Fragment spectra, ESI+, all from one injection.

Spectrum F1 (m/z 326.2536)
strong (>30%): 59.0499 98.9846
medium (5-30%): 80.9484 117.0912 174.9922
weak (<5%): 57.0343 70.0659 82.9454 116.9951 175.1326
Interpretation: Composition C15H36NO6+; not identified further. Much of the strong signal is not assigned to this ion. tR 429 s.

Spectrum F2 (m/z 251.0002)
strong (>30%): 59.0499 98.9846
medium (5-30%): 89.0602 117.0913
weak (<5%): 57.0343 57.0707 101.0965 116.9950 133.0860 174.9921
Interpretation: Unknown. tR 423 s.

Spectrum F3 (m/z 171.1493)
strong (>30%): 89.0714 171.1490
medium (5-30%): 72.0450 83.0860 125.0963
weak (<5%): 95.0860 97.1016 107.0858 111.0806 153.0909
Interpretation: [M+H]+ of C9H18N2O; a weak lead is 3-Cyclohexyl-1,1-dimethylurea, CN(C)C(=O)NC1CCCCC1 or something close to it. Estimated probability 0.55. tR 423 s.
Chance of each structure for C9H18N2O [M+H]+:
  3-Cyclohexyl-1,1-dimethylurea, CN(C)C(=O)NC1CCCCC1, p=0.32
  not listed, p=0.68
Peak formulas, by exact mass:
  171.1490 = C9H19N2O+ (precursor)
  125.0963 = C8H13O+ loss of CH6N2
  111.0806 = C7H11O+ loss of C2H8N2
  107.0858 = C8H11+ loss of CH8N2O
  97.1016 = C7H13+ loss of C2H6N2O
  95.0860 = C7H11+ loss of C2H8N2O
  89.0714 = C3H9N2O+ loss of C6H10
  83.0860 = C6H11+ loss of C3H8N2O
  72.0450 = C3H6NO+ loss of C6H13N

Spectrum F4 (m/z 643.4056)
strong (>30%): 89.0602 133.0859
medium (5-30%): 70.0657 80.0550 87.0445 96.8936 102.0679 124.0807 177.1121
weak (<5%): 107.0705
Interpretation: By mass alone: 133.0859 C6H13O3+, 89.0602 C4H9O2+, 87.0445 C4H7O2+, 70.0657 C4H8N+. Possible markers: 133.0859 (polyethylene glycol unit), 89.0602 (polyethylene glycol unit). tR 420 s.

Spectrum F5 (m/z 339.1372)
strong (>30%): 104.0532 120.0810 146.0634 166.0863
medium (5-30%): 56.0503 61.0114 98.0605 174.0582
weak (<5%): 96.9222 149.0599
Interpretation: Likely N-acetyl-methionyl-phenylalanine, CSCCC(NC(C)=O)C(=O)NC(Cc1ccccc1)C(=O)O or a close isomer (C16H22N2O4S, [M+H]+). Likely class: Carboxylic acids and derivatives. Estimated probability 0.78. tR 429 s.
Chance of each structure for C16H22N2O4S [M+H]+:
  N-acetyl-methionyl-phenylalanine, CSCCC(NC(C)=O)C(=O)NC(Cc1ccccc1)C(=O)O, p=0.78
  not listed, p=0.22
Peak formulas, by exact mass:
  174.0582 = C7H12NO2S+ loss of C9H11NO2
  166.0863 = C9H12NO2+ loss of C7H11NO2S
  146.0634 = C6H12NOS+ loss of C10H11NO3
  120.0810 = C8H10N+
  104.0532 = C4H10NS+
  98.0605 = C5H8NO+
  61.0114 = C2H5S+
  56.0503 = C3H6N+

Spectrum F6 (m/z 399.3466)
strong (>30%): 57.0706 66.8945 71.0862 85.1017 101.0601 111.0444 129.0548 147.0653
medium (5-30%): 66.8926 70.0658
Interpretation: By mass alone: 129.0548 C6H9O3+, 111.0444 C6H7O2+, 101.0601 C5H9O2+, 85.1017 C6H13+, 71.0862 C5H11+, 70.0658 C4H8N+. tR 424 s.

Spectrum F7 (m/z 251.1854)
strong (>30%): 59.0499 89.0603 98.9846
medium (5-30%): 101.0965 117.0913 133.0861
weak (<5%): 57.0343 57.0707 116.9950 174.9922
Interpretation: Ion C12H27O5+, likely [M+H]+ of C12H26O5; structure open. Likely class: Organooxygen compounds. Estimated probability 0.96. tR 428 s.
Chance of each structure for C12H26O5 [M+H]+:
  Tetrapropylene glycol, CC(O)COC(C)COC(C)COC(C)CO, p=0.46
  3-[3-[3-(3-hydroxypropoxy)propoxy]propoxy]propan-1-ol, OCCCOCCCOCCCOCCCO, p=0.10
  CC(O)COCC(C)OC(C)COCC(C)O, p=0.06
  CC(O)COC(C)COCC(C)OCC(C)O, p=0.06
  1-[2-[2-(2-hydroxypropoxy)propoxy]propoxy]propan-2-ol, CC(O)COCC(C)OCC(C)OCC(C)O, p=0.06
  not listed, p=0.26
Peak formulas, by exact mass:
  133.0861 = C6H13O3+ loss of C6H14O2
  117.0913 = C6H13O2+ loss of C6H14O3
  101.0965 = C6H13O+ loss of C6H14O4
  89.0603 = C4H9O2+ loss of C8H18O3
  59.0499 = C3H7O+ loss of C9H20O4
  57.0343 = C3H5O+ loss of C9H22O4

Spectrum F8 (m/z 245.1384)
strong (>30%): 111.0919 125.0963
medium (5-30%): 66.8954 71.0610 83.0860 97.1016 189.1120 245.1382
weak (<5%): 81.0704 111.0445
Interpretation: Ion formula probably C12H21O5+. Much of the strong signal is not assigned to this ion. tR 423 s.

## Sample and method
Species named by the depositors: Bathymodiolus antarcticus|1684310
Acquired on: Q Exactive
Preparation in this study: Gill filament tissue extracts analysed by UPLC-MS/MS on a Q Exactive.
Study design: Spatial metabolomics of deep-sea mussel gill tissue hosting intracellular symbiotic bacteria. The UPLC-MS/MS assay profiles gill filament extracts from several Bathymodiolus and related mussel species, alongside blanks.
Material: gill filament
Title: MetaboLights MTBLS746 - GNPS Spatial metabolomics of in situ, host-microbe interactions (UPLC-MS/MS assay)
